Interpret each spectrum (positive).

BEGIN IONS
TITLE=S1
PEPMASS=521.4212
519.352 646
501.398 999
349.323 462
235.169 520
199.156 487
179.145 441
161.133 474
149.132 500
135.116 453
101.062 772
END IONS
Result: Peaks explained: 235.169 C15H23O2+, 161.133 C12H17+. Best ion formula, uncertain: C32H57O5+. Eluted at 9.0 min.

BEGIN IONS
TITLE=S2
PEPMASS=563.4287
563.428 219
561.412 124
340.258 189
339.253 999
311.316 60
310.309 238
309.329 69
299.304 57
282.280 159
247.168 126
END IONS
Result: Likely formula C32H60O6 ([M+Na]+, ion C32H60NaO6+). A better scan would help confirm this. Eluted at 9.1 min.

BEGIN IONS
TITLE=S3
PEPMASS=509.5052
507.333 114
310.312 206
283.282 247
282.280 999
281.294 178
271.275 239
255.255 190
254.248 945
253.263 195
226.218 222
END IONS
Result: Peaks explained: 282.280 C18H36NO+, 271.275 C16H35N2O+, 254.248 C16H32NO+. Tentatively N-[2-(tetradecanoylamino)ethyl]hexadecanamide, CCCCCCCCCCCCCCCC(=O)NCCNC(=O)CCCCCCCCCCCCC or a related isomer (C32H64N2O2, [M+H]+). Likely class: Fatty Acyls. Eluted at 11.2 min.
Possible structures for C32H64N2O2 [M+H]+ (probability): N-[2-(tetradecanoylamino)ethyl]hexadecanamide, CCCCCCCCCCCCCCCC(=O)NCCNC(=O)CCCCCCCCCCCCC (0.50); none of these (0.50)

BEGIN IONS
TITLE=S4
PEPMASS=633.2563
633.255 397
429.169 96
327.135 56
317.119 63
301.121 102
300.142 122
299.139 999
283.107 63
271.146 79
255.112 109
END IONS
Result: Main product ions: 429.169 C22H25N2O7+, 317.119 C21H17O3+, 299.139 C17H19N2O3+, 271.146 C16H19N2O2+. Best ion formula, uncertain: C33H37N4O9+. Eluted at 5.6 min.

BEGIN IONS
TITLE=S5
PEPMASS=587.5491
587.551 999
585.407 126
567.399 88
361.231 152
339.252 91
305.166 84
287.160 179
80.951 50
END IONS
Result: The ion is C36H72N2NaO2+. Another ion of the same compound would help confirm this. Eluted at 9.2 min.

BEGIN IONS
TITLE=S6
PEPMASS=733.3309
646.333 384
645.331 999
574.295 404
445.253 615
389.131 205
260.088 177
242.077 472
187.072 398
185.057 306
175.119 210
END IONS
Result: Unknown. Eluted at 3.7 min.

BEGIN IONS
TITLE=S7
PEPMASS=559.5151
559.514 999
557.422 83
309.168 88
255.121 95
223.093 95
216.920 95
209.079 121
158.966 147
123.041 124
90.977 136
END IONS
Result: Likely inorganic or metal-containing ion. A better scan would help confirm this. Eluted at 12.9 min.

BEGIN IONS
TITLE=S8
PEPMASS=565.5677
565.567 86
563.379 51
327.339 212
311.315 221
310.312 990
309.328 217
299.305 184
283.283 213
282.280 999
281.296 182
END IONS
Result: Main product ions: 327.339 C20H43N2O+, 310.312 C20H40NO+, 309.328 C20H41N2+, 282.280 C18H36NO+, 281.296 C18H37N2+. Likely N-[2-(hexadecanoylamino)ethyl]octadecanamide, CCCCCCCCCCCCCCCCCC(=O)NCCNC(=O)CCCCCCCCCCCCCCC or a close isomer (C36H72N2O2, [M+H]+). Likely class: Fatty Acyls. Eluted at 13.1 min.
Possible structures for C36H72N2O2 [M+H]+ (probability): N-[2-(hexadecanoylamino)ethyl]octadecanamide, CCCCCCCCCCCCCCCCCC(=O)NCCNC(=O)CCCCCCCCCCCCCCC (0.73); none of these (0.27)

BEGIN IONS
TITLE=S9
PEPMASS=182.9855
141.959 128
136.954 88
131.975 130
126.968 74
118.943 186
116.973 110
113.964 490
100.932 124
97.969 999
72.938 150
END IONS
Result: Likely inorganic or metal-containing ion. Eluted at 13.5 min.

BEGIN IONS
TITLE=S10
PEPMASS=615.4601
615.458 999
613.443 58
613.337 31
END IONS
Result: Best ion formula, uncertain: C36H64NaO6+. A better scan would help confirm this. Eluted at 9.2 min.

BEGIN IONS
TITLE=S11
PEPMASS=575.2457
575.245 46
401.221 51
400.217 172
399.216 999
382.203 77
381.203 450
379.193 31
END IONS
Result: Mass differences fit C6H8O6 to 399.216. Likely formula C28H40O11 ([M+Na]+, ion C28H40NaO11+). Eluted at 5.4 min.

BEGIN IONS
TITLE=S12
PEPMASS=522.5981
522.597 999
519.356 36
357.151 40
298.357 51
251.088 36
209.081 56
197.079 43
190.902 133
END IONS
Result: Best ion formula, uncertain: C36H76N+. Eluted at 10.8 min.

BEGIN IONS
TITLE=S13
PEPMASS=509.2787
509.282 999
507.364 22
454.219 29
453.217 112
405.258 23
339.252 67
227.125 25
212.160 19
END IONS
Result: Mass differences fit C4H8 to 453.217. Best ion formula, uncertain: C29H43NaO4P+. Another ion of the same compound would help confirm this. Eluted at 8.3 min.

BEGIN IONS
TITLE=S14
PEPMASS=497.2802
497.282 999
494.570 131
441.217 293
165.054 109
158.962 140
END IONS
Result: Mass differences fit C4H8 to 441.217. Best ion formula, uncertain: C32H37N2O3+. A better scan would help confirm this. Eluted at 8.5 min.

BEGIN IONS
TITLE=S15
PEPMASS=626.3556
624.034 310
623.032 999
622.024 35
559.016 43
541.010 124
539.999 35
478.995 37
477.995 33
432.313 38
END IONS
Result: The ion is C32H52NO11+. Some main peaks are unassigned, so the spectrum may be mixed. Eluted at 5.4 min.

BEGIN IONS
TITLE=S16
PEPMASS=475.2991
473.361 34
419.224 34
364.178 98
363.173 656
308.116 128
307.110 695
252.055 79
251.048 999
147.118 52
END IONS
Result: Main product ions: 307.110 C16H20O4P+, 251.048 C12H12O4P+. Likely formula C28H43O4P ([M+H]+, ion C28H44O4P+). Likely class: Organic phosphoric acids and derivatives. Eluted at 8.5 min.
Possible structures for C28H43O4P [M+H]+ (probability): bis(2,4-ditert-butylphenyl) hydrogen phosphate, CC(C)(C)c1ccc(OP(=O)(O)Oc2ccc(C(C)(C)C)cc2C(C)(C)C)c(C(C)(C)C)c1 (0.30); bis(2,6-ditert-butylphenyl) hydrogen phosphate, CC(C)(C)c1cccc(C(C)(C)C)c1OP(=O)(O)Oc1c(C(C)(C)C)cccc1C(C)(C)C (0.07); CC(C)(C)CC(C)(C)c1ccc(OP(=O)(O)Oc2ccc(C(C)(C)CC(C)(C)C)cc2)cc1 (0.04); bis(3,5-ditert-butylphenyl) hydrogen phosphate, CC(C)(C)c1cc(OP(=O)(O)Oc2cc(C(C)(C)C)cc(C(C)(C)C)c2)cc(C(C)(C)C)c1 (0.03); none of these (0.56)

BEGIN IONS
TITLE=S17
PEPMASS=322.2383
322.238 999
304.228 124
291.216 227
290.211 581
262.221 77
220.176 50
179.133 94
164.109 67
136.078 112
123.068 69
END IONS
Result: Mass differences fit H2O to 304.228. The ion is C19H32NO3+. A better scan would help confirm this. Eluted at 5.4 min.

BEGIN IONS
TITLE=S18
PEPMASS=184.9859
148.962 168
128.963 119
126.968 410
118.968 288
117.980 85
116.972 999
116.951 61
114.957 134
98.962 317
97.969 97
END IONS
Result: Likely inorganic or metal-containing ion. Eluted at 13.2 min.

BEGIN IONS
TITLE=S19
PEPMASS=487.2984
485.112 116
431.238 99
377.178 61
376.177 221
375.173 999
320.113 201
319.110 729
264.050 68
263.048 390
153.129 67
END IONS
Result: Fragments: 431.238 C25H36O4P+, 375.173 C21H28O4P+, 319.110 C17H20O4P+, 263.048 C13H12O4P+. [M+H]+ of C29H43O4P; best candidate, uncertain: CC(C)(C)c1cc2c(c(C(C)(C)C)c1)OP(=O)(O)Oc1c(cc(C(C)(C)C)cc1C(C)(C)C)C2. Likely class: Organic phosphoric acids and derivatives. Eluted at 8.3 min.
Possible structures for C29H43O4P [M+H]+ (probability): CC(C)(C)c1cc2c(c(C(C)(C)C)c1)OP(=O)(O)Oc1c(cc(C(C)(C)C)cc1C(C)(C)C)C2 (0.58); none of these (0.42)

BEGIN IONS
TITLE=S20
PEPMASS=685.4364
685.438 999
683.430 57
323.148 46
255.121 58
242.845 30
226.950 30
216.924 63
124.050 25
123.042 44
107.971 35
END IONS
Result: The ion is C42H63NaO4P+. Another ion of the same compound would help confirm this. Eluted at 11.8 min.

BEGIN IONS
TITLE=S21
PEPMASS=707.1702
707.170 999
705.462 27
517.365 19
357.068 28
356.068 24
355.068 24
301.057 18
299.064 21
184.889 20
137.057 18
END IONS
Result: Likely siloxane background ion. A better scan would help confirm this. Eluted at 10.1 min.

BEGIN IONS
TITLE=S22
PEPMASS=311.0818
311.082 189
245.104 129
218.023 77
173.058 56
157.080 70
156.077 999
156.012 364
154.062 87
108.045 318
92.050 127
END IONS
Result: Assigned ions: 156.077 C6H10N3O2+, 156.012 C6H6NO2S+, 108.045 C6H6NO+. Likely Sulfadimethoxine, COc1cc(NS(=O)(=O)c2ccc(N)cc2)nc(OC)n1 (C12H14N4O4S, [M+H]+). Likely class: Benzene and substituted derivatives. Eluted at 4.4 min.
Possible structures for C12H14N4O4S [M+H]+ (probability): Sulfadimethoxine, COc1cc(NS(=O)(=O)c2ccc(N)cc2)nc(OC)n1 (0.79); sulphamoprine, COc1cc(OC)nc(NS(=O)(=O)c2ccc(N)cc2)n1 (0.09); Sulfadoxine, COc1ncnc(NS(=O)(=O)c2ccc(N)cc2)c1OC (0.05); none of these (0.07)

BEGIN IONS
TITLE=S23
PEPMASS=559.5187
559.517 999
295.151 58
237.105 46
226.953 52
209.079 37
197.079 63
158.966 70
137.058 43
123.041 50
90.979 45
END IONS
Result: Likely inorganic or metal-containing ion. A better scan would help confirm this. Eluted at 12.5 min.

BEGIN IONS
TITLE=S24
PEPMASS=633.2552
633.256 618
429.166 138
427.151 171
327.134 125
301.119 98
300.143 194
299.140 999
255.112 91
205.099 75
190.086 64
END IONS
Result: Peaks explained: 427.151 C22H23N2O7+, 327.134 C18H19N2O4+, 301.119 C16H17N2O4+, 299.140 C17H19N2O3+. Best ion formula, uncertain: C33H37N4O9+. Eluted at 5.8 min.

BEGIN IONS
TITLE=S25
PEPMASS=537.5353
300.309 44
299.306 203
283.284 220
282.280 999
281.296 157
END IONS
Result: Peaks explained: 299.306 C18H39N2O+, 282.280 C18H36NO+, 281.296 C18H37N2+. Tentatively N-[2-(hexadecanoylamino)ethyl]hexadecanamide, CCCCCCCCCCCCCCCC(=O)NCCNC(=O)CCCCCCCCCCCCCCC or a related isomer (C34H68N2O2, [M+H]+). Likely class: Fatty Acyls. Eluted at 12.0 min.
Possible structures for C34H68N2O2 [M+H]+ (probability): N-[2-(hexadecanoylamino)ethyl]hexadecanamide, CCCCCCCCCCCCCCCC(=O)NCCNC(=O)CCCCCCCCCCCCCCC (0.68); none of these (0.32)

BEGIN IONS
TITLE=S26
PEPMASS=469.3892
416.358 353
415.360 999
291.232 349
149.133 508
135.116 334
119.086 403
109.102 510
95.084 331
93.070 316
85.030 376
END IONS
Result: Mass differences fit 3 H2O to 415.360. Best ion formula, uncertain: C28H53O5+. Eluted at 9.0 min.

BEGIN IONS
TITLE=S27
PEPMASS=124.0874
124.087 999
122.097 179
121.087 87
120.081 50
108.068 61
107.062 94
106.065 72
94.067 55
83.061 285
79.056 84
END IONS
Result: Mass differences fit NH3 to 107.062. The ion is C6H10N3+. Eluted at 13.1 min.

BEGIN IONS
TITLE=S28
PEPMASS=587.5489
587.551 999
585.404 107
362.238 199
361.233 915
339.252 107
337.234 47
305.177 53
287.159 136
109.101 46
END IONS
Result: The ion is C36H72N2NaO2+. Another ion of the same compound would help confirm this. Some main peaks are unassigned, so the spectrum may be mixed. Eluted at 9.2 min.

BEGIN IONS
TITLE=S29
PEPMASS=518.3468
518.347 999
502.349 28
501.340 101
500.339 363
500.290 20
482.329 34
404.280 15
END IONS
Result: Mass differences fit H2O to 500.339. Fragment formulas: 500.339 C30H46NO5+, 482.329 C30H44NO4+, 404.280 C24H38NO4+. Best ion formula, uncertain: C30H48NO6+. Eluted at 5.7 min.

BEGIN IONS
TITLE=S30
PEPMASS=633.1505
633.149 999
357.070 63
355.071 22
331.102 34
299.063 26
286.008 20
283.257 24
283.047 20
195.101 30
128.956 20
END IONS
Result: Likely siloxane background ion. A better scan would help confirm this. Eluted at 9.6 min.

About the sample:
Sample origin: Homo sapiens
Mass spectrometer: maXis
Preparation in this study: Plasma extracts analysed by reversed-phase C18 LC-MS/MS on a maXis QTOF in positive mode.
Material: blood plasma
Method: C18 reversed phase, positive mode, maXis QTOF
Title: ONR - Human-Plasma - QTOF
